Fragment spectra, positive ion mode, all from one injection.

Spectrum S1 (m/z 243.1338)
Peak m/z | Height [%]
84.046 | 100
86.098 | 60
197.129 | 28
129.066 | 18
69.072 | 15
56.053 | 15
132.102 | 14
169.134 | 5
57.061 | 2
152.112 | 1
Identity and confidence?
Likely formula C11H18N2O4 ([M+H]+, ion C11H19N2O4+). Some main peaks are unassigned, so the spectrum may be mixed. RT = 346 s

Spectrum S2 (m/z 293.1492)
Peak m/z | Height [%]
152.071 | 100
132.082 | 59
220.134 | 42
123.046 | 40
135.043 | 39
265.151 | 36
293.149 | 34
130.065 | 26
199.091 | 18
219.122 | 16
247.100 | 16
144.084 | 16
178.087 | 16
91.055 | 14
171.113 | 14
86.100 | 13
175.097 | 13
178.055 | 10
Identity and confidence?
Likely formula C15H20N2O4 ([M+H]+, ion C15H21N2O4+). RT = 346 s.
Peak formulas, by exact mass: m/z 293.149 C15H21N2O4+ (precursor); m/z 220.134 C13H18NO2+ loss of C2H3NO2; m/z 178.087 C10H12NO2+ loss of C5H9NO2; m/z 175.097 C8H15O4+ loss of C7H6N2; m/z 171.113 C8H15N2O2+ loss of C7H6O2; m/z 152.071 C8H10NO2+ loss of C7H11NO2; m/z 135.043 C8H7O2+ loss of C7H14N2O2; m/z 132.082 C9H10N+ loss of C6H11NO4; m/z 130.065 C9H8N+ loss of C6H13NO4; m/z 91.055 C7H7+

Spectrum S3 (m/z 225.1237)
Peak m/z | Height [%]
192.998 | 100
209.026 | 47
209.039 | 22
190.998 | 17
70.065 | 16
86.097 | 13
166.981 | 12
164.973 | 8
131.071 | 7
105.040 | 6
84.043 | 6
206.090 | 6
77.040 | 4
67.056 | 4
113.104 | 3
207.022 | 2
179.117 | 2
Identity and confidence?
The ion is C11H17N2O3+. Another ion of the same compound would help confirm this. Some main peaks are unassigned, so the spectrum may be mixed. RT = 347 s

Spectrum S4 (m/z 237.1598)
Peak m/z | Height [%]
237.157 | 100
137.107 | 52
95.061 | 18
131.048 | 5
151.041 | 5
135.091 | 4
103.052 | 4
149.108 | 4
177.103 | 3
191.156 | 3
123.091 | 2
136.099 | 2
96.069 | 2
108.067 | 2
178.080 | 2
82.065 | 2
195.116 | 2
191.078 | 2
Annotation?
Formula candidates: C13H21N2O2+ (score 0.77, explains 67%). Top candidate: [M+H]+ of C13H20N2O2. Under C13H21N2O2+: fragments: 177.103 C10H13N2O+, 149.108 C9H13N2+, 137.107 C8H13N2+, 135.091 C8H11N2+, 123.091 C7H11N2+, 95.061 C5H7N2+. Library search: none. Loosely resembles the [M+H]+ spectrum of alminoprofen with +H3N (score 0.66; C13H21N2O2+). RT = 347 s

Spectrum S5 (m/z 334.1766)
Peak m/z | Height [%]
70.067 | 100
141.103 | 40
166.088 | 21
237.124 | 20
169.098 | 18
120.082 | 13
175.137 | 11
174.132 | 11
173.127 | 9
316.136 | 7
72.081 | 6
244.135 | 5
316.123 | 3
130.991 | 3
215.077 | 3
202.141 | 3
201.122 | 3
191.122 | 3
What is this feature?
The ion is C17H24N3O4+. Another ion of the same compound would help confirm this. Some main peaks are unassigned, so the spectrum may be mixed. RT = 347 s

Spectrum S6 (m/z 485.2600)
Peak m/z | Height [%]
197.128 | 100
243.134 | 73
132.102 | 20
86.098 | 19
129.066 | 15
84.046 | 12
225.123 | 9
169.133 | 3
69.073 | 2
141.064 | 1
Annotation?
Tentative composition C22H37N4O8+. RT = 348 s.
Peak formulas, by exact mass: m/z 243.134 C11H19N2O4+; m/z 225.123 C11H17N2O3+; m/z 197.128 C10H17N2O2+; m/z 132.102 C6H14NO2+; m/z 129.066 C5H9N2O2+

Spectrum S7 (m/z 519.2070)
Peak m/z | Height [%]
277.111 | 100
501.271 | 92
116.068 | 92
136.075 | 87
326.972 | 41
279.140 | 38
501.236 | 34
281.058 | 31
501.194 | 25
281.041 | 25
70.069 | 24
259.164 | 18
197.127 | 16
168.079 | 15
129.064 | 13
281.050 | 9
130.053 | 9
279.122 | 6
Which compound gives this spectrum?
Likely formula C24H30N4O9 ([M+H]+, ion C24H31N4O9+). This scan alone may not settle the call. RT = 349 s.
Peak formulas, by exact mass: m/z 501.194 C24H29N4O8+ loss of H2O; m/z 281.041 C11H9N2O7+; m/z 279.140 C19H19O2+; m/z 277.111 C18H15NO2+•; m/z 259.164 C12H23N2O4+; m/z 168.079 C9H12O3+•; m/z 136.075 C8H10NO+

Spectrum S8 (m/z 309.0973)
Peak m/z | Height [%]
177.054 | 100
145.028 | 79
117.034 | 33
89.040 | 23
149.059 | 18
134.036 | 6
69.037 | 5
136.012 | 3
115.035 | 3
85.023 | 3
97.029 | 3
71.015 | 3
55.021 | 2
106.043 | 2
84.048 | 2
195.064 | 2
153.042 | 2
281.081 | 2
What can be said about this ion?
Likely formula C15H16O7 ([M+H]+, ion C15H17O7+). Class: Cinnamic acids and derivatives. RT = 350 s.
Peak formulas, by exact mass: m/z 177.054 C10H9O3+ loss of C5H8O4; m/z 149.059 C9H9O2+ loss of C6H8O5; m/z 145.028 C9H5O2+ loss of C6H12O5; m/z 117.034 C8H5O+ loss of C7H12O6

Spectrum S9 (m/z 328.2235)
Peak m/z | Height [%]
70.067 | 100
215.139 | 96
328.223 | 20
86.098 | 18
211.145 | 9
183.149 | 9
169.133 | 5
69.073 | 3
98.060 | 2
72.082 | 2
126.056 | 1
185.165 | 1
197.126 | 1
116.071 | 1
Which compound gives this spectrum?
The ion is C16H30N3O4+. RT = 350 s.
Peak formulas, by exact mass: m/z 328.223 C16H30N3O4+ (precursor); m/z 215.139 C10H19N2O3+ loss of C6H11NO; m/z 211.145 C11H19N2O2+ loss of C5H11NO2; m/z 183.149 C10H19N2O+ loss of C6H11NO3; m/z 169.133 C9H17N2O+ loss of C7H13NO3; m/z 86.098 C5H12N+

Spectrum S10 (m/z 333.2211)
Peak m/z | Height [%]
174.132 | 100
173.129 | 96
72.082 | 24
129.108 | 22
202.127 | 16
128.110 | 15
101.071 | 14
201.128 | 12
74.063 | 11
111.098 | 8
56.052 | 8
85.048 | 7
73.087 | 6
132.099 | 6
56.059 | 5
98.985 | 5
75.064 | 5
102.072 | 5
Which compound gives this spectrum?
By mass alone: 101.071 C4H9N2O+, 72.082 C4H10N+. No confident formula. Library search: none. RT = 350 s

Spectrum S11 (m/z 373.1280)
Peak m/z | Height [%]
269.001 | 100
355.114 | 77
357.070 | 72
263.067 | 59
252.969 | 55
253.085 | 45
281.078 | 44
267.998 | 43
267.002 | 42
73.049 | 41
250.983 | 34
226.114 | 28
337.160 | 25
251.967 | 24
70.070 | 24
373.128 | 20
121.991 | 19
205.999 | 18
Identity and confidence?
Tentative composition C20H21O7+. This scan alone may not settle the call. Some main peaks are unassigned, so the spectrum may be mixed. RT = 350 s

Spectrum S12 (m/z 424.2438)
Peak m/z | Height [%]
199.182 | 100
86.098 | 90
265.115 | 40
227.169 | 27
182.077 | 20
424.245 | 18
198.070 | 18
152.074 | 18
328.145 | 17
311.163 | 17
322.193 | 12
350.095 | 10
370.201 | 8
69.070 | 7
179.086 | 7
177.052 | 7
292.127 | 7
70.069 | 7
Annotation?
Tentative composition C21H34N3O6+. RT = 350 s.
Peak formulas, by exact mass: m/z 424.245 C21H34N3O6+ (precursor); m/z 322.193 C20H24N3O+ loss of CH10O5; m/z 311.163 C20H23O3+ loss of CH11N3O3; m/z 292.127 C14H18N3O4+ loss of C7H16O2; m/z 199.182 C11H23N2O+; m/z 182.077 C4H12N3O5+; m/z 179.086 C14H11+; m/z 86.098 C5H12N+; m/z 69.070 C5H9+

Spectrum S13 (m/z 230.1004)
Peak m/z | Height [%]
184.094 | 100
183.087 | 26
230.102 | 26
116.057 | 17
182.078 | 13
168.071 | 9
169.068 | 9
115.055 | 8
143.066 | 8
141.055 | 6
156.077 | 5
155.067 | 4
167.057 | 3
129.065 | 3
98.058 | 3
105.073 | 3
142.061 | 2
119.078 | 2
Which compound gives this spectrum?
The ion is C13H13N2O2+. What was isolated is the M+1 isotope of that ion. RT = 351 s

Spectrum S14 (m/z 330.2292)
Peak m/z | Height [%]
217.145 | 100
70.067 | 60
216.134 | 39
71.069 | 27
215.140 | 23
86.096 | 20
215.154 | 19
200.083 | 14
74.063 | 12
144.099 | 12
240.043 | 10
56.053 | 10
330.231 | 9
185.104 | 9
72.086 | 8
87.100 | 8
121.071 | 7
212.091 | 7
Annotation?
Likely formula C16H29N3O4 ([M+H]+, ion C16H30N3O4+). What was isolated is the M+2 isotope of that ion. RT = 351 s

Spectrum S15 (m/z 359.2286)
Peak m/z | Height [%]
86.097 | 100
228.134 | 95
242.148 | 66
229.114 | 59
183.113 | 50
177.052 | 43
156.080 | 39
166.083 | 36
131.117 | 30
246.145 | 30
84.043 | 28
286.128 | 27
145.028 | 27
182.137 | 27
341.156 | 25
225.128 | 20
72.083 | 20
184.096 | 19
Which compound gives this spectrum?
Tentative composition C16H31N4O5+. RT = 351 s.
Peak formulas, by exact mass: m/z 246.145 C10H20N3O4+ loss of C6H11NO; m/z 242.148 C11H20N3O3+ loss of C5H11NO2; m/z 228.134 C10H18N3O3+ loss of C6H13NO2; m/z 225.128 C14H15N3+•; m/z 184.096 C9H14NO3+ loss of C7H17N3O2; m/z 183.113 C9H15N2O2+ loss of C7H16N2O3; m/z 177.052 C5H9N2O5+ loss of C11H22N2; m/z 166.083 C4H12N3O4+ loss of C12H19NO; m/z 145.028 C9H5O2+; m/z 131.117 C6H15N2O+; m/z 86.097 C5H12N+; m/z 84.043 C4H6NO+
Possible structures for C16H30N4O5 [M+H]+ (probability): Leu-Asn-Ile, CCC(C)C(NC(=O)C(CC(N)=O)NC(=O)C(N)CC(C)C)C(=O)O: 0.08; Ile-Gln-Val, CCC(C)C(N)C(=O)NC(CCC(N)=O)C(=O)NC(C(=O)O)C(C)C: 0.06; Leu-Gln-Val, CC(C)CC(N)C(=O)NC(CCC(N)=O)C(=O)NC(C(=O)O)C(C)C: 0.06; Ile-Asn-Ile, CCC(C)C(N)C(=O)NC(CC(N)=O)C(=O)NC(C(=O)O)C(C)CC: 0.05; Val-Gln-Ile, CCC(C)C(NC(=O)C(CCC(N)=O)NC(=O)C(N)C(C)C)C(=O)O: 0.05; other: 0.70

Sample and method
Source given for the study: vinegar
Acquired on: Agilent 5977B,  TripleTOF5600
Material: commercial vinegar
Data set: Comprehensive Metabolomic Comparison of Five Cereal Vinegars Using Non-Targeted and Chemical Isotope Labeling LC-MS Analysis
